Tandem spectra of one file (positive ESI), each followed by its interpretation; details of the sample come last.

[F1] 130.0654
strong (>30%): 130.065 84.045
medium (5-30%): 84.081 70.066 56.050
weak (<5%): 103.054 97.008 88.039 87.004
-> Best ion formula, uncertain: C9H8N+. It comes off at 3.6 min.

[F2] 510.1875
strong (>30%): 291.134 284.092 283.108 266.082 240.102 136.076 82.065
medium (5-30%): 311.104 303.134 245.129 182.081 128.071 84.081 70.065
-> Reads as calcium adduct ion (CaC16H39N2O11Cl+). It comes off at 3.7 min.

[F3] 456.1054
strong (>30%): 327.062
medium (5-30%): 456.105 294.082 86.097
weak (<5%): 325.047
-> Neutral losses: C5H7NO3 to 327.062. Low-mass fragments fit 86.097 C5H12N+. Candidate ion formulas, none certain: C22H22N3O4S2+, score 0.19; C18H19FN3O10+, score 0.11. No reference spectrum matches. It comes off at 3.7 min.

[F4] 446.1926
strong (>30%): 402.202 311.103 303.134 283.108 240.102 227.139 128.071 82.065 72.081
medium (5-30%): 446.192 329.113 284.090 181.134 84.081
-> Neutral losses: CO2 to 402.202. Candidate ion formulas, none certain: C22H28N3O7+, score 0.63. Top candidate: [M+H]+ of C22H27N3O7. If C22H28N3O7+: fragments: 402.202 C21H28N3O5+, 329.113 C17H17N2O5+, 311.103 C17H15N2O4+, 303.134 C16H19N2O4+, 283.108 C16H15N2O3+, 240.102 C15H14NO2+, 227.139 C11H19N2O3+, 181.134 C10H17N2O+, 128.071 C6H10NO2+, 84.081 C5H10N+, 82.065 C5H8N+, 72.081 C4H10N+. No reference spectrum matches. It comes off at 3.7 min.

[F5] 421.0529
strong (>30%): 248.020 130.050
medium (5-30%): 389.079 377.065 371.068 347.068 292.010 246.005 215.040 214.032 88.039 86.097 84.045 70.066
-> Neutral losses: C5H7NO3 to 292.010. Low-mass fragments fit 130.050 C5H8NO3+, 88.039 C3H6NO2+, 86.097 C5H12N+, 84.045 C4H6NO+. Often a marker: 84.045 (glutamate or glutamine fragment); isomers are possible. Candidate ion formulas, none certain: C9H19N4O11P2+, score 0.09. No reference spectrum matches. It comes off at 3.7 min.

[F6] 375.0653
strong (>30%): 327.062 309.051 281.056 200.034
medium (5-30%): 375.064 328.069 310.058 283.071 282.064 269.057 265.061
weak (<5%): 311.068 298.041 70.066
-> Neutral losses: CH4S to 327.062. Candidate ion formulas, none certain: C17H15N2O6S+, score 0.36. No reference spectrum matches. It comes off at 3.8 min.

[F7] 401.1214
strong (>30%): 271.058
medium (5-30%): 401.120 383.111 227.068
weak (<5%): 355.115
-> Best ion formula, uncertain: C19H22NaO8+. It comes off at 3.8 min.
Assigned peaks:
  227.068: C12H12NaO3+
  271.058: C13H12NaO5+
  383.111: C19H20NaO7+
  401.120: precursor

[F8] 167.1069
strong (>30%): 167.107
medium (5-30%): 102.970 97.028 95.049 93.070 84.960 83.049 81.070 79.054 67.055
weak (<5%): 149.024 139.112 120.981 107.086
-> Composition C10H15O2+; not identified further. It comes off at 3.9 min.
Assigned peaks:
  67.055: C5H7+
  79.054: C6H7+
  81.070: C6H9+
  83.049: C5H7O+
  93.070: C7H9+
  95.049: C6H7O+
  97.028: C5H5O2+
  107.086: C8H11+
  139.112: C9H15O+
  167.107: precursor
Chance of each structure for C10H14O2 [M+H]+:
  6-Pentyl-2H-pyran-2-one, CCCCCc1cccc(=O)o1 (28%)
  not listed (72%)

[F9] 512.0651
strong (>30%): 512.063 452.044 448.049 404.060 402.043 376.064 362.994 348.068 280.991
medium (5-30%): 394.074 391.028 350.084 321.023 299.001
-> Neutral losses: C2H4O2 to 452.044, CH2O2 + H2O to 448.049. No formula scored well. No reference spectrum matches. It comes off at 3.9 min.

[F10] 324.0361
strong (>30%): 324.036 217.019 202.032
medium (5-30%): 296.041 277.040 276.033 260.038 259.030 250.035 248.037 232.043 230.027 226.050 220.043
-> Best ion formula, uncertain: C14H14NO4S2+. It comes off at 4.0 min.
Assigned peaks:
  202.032: C11H8NOS+
  217.019: C11H7NO2S+•
  220.043: C11H10NO2S+
  226.050: C13H8NO3+
  230.027: C12H8NO2S+
  232.043: C12H10NO2S+
  248.037: C12H10NO3S+
  250.035: C12H12NOS2+
  259.030: C13H9NO3S+•
  260.038: C13H10NO3S+
  276.033: C13H10NO4S+
  277.040: C13H11NO4S+•
  296.041: C13H14NO3S2+
  324.036: precursor

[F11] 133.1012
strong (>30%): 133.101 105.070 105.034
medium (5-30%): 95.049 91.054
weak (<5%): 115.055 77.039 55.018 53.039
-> Composition C10H13+; not identified further. It comes off at 4.0 min.

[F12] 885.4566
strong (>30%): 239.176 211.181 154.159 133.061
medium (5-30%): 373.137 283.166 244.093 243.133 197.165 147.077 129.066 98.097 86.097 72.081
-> Low-mass fragments fit 154.159 C10H20N+, 147.077 C5H11N2O3+, 129.066 C5H9N2O2+, 98.097 C6H12N+, 86.097 C5H12N+, 72.081 C4H10N+. Often a marker: 86.097 (leucine or isoleucine immonium); isomers are possible. No formula scored well. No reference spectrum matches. It comes off at 4.0 min.

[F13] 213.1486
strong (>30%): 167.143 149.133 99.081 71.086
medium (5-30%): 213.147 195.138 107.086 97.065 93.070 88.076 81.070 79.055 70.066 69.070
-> Neutral losses: H2O to 195.138, CH2O2 to 167.143, CH2O2 + H2O to 149.133. Low-mass fragments fit 167.143 C11H19O+, 149.133 C11H17+, 107.086 C8H11+, 99.081 C6H11O+, 97.065 C6H9O+, 93.070 C7H9+, 81.070 C6H9+, 79.055 C6H7+, 71.086 C5H11+, 69.070 C5H9+. No formula scored well. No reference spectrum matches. It comes off at 4.0 min.

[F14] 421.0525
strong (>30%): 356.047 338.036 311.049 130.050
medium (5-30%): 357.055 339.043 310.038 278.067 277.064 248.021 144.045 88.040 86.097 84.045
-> Candidate ion formulas, none certain: C18H17N2O6S2+, score 0.62. Top candidate: [M+H]+ of C18H16N2O6S2. If C18H17N2O6S2+: peaks explained: 357.055 C17H13N2O5S+, 339.043 C17H11N2O4S+, 311.049 C16H11N2O3S+, 310.038 C13H12NO6S+, 277.064 C13H13N2O3S+, 248.021 C12H10NOS2+, 144.045 C9H6NO+, 130.050 C5H8NO3+, 88.040 C3H6NO2+, 84.045 C4H6NO+. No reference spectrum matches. It comes off at 4.1 min.

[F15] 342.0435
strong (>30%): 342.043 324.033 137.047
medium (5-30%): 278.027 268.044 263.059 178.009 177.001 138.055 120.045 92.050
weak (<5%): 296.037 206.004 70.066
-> Best ion formula, uncertain: C17H12NO5S+. It comes off at 4.1 min.
Assigned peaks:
  92.050: C6H6N+
  120.045: C7H6NO+
  137.047: C7H7NO2+•
  177.001: C9H5O2S+
  268.044: C15H10NO2S+
  324.033: C17H10NO4S+
  342.043: precursor

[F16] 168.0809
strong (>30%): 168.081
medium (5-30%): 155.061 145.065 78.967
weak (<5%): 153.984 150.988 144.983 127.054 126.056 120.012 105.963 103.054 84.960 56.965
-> Low-mass fragments fit 127.054 C10H7+. No formula scored well. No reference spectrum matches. It comes off at 4.1 min.

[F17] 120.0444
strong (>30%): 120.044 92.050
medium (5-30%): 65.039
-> [M+H-H2O]+ of C7H7NO2, probably 2-Aminobenzoic acid, Nc1ccccc1C(=O)O. It comes off at 4.1 min.
Assigned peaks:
  65.039: C5H5+
  92.050: C6H6N+
  120.044: precursor
Chance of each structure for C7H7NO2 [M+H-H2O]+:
  2-Aminobenzoic acid, Nc1ccccc1C(=O)O (78%)
  not listed (22%)

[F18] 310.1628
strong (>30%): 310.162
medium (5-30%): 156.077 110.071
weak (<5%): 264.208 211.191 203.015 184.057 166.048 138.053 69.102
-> Composition C14H25NNaO5+; not identified further. Another ion of the same compound would help confirm this. It comes off at 4.1 min.

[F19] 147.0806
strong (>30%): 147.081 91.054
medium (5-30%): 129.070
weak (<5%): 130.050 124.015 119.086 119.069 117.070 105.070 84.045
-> Ion C10H11O+, likely [M+H]+ of C10H10O; structure open. It comes off at 4.2 min.
Assigned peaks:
  91.054: C7H7+
  105.070: C8H9+
  117.070: C9H9+
  119.086: C9H11+
  129.070: C10H9+
  147.081: precursor
Chance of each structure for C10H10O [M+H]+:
  2-Methyl-3-phenyl-2-propenal, CC(C=O)=Cc1ccccc1 (20%)
  2-Phenyl-2-butenal, CC=C(C=O)c1ccccc1 (12%)
  not listed (68%)

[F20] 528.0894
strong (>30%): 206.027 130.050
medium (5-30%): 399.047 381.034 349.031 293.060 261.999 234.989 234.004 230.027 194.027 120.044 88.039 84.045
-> Neutral losses: C5H7NO3 to 399.047. Low-mass fragments fit 130.050 C5H8NO3+, 88.039 C3H6NO2+, 84.045 C4H6NO+. Often a marker: 84.045 (glutamate or glutamine fragment); isomers are possible. Candidate ion formulas, none certain: C24H22N3O7S2+, score 0.39. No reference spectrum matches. It comes off at 4.4 min.

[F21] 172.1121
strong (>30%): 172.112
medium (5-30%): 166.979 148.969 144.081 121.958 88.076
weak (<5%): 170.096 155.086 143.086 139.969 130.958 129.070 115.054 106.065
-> Composition C12H14N+; not identified further. Another ion of the same compound would help confirm this. It comes off at 4.5 min.

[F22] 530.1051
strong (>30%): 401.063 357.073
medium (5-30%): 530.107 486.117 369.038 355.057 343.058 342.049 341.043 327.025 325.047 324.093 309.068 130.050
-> Neutral losses: CO2 to 486.117, C5H7NO3 to 401.063. Low-mass fragments fit 130.050 C5H8NO3+. No formula scored well. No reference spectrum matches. It comes off at 4.6 min.

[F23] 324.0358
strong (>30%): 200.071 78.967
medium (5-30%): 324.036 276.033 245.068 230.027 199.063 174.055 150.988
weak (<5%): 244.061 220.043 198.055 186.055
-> Reads as metal adduct ion. It comes off at 4.6 min.

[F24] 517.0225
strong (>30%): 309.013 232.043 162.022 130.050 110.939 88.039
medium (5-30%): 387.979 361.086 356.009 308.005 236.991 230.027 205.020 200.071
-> Neutral losses: C5H7NO3 to 387.979. Low-mass fragments fit 130.050 C5H8NO3+, 88.039 C3H6NO2+. No formula scored well. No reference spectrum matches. It comes off at 4.6 min.

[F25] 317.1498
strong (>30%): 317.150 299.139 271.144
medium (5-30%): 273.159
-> [M+H]+ of C17H20N2O4; best candidate, uncertain: O=C(O)CCCCCN1C(=O)C2Cc3ccccc3CN2C1=O. It comes off at 4.7 min.
Assigned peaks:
  271.144: C16H19N2O2+
  273.159: C16H21N2O2+
  299.139: C17H19N2O3+
  317.150: precursor
Chance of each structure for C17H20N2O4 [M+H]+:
  O=C(O)CCCCCN1C(=O)C2Cc3ccccc3CN2C1=O (52%)
  COc1ccc(-c2noc(C(=O)N3CCCC3)c2C(C)O)cc1 (6%)
  not listed (42%)

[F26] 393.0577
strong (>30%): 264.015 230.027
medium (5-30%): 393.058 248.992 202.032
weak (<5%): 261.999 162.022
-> Neutral losses: C5H7NO3 to 264.015. Candidate ion formulas, none certain: C17H17N2O5S2+, score 0.64. Top candidate: [M+H]+ of C17H16N2O5S2. If C17H17N2O5S2+: fragments: 264.015 C12H10NO2S2+, 261.999 C12H8NO2S2+, 230.027 C12H8NO2S+, 202.032 C11H8NOS+. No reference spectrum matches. It comes off at 4.8 min.

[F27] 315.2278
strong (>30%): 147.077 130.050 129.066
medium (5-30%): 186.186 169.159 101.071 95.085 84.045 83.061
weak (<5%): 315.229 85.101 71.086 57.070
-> Likely 5-amino-5-oxo-2-(undecanoylamino)pentanoic acid, CCCCCCCCCCC(=O)NC(CCC(N)=O)C(=O)O or a close isomer (C16H30N2O4, [M+H]+). Class: Carboxylic acids and derivatives. It comes off at 4.9 min.
Assigned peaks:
  57.070: C4H9+
  83.061: C4H7N2+
  84.045: C4H6NO+
  85.101: C6H13+
  95.085: C7H11+
  101.071: C4H9N2O+
  129.066: C5H9N2O2+
  130.050: C5H8NO3+
  147.077: C5H11N2O3+
  169.159: C11H21O+
  186.186: C11H24NO+
  315.229: precursor
Chance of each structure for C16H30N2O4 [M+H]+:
  5-amino-5-oxo-2-(undecanoylamino)pentanoic acid, CCCCCCCCCCC(=O)NC(CCC(N)=O)C(=O)O (71%)
  not listed (29%)

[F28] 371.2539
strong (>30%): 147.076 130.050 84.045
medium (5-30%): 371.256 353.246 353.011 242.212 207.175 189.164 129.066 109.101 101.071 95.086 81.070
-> Ion C19H35N2O5+, likely [M+H]+ of C19H34N2O5; structure open. Class: Carboxylic acids and derivatives. It comes off at 5.1 min.
Assigned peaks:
  81.070: C6H9+
  84.045: C4H6NO+
  95.086: C7H11+
  101.071: C4H9N2O+
  109.101: C8H13+
  129.066: C5H9N2O2+
  130.050: C5H8NO3+
  147.076: C5H11N2O3+
  189.164: C14H21+
  207.175: C14H23O+
  242.212: C14H28NO2+
  371.256: precursor
Chance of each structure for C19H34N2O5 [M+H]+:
  CCCCCC(=O)CCCCCCCC(=O)NC(CCC(N)=O)C(=O)O (in silico) (11%)
  CCCCC(=O)CCCCCCCCC(=O)NC(CCC(N)=O)C(=O)O (in silico) (3%)
  not listed (86%)

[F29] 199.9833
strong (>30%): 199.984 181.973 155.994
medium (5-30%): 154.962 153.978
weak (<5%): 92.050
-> Ion C7H6NO2S2+, likely [M+H]+ of C7H5NO2S2; structure open. It comes off at 5.2 min.
Assigned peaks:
  92.050: C6H6N+
  153.978: C6H4NS2+
  155.994: C6H6NS2+
  181.973: C7H4NOS2+
  199.984: precursor
Chance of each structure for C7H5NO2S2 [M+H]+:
  6-aminothieno[3,2-b]thiophene-5-carboxylic acid, Nc1c(C(=O)O)sc2ccsc12 (15%)
  Nc1c(C(=O)O)sc2sccc12 (in silico) (5%)
  5-aminothieno[3,2-b]thiophene-2-carboxylic acid, Nc1cc2sc(C(=O)O)cc2s1 (3%)
  not listed (77%)

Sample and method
Species named by the depositors: Bacteria
Mass spectrometer: Q Exactive
Sample: treatment: iron added; strain: JB182
Project: Cheese culture extracts 20190516
MassIVE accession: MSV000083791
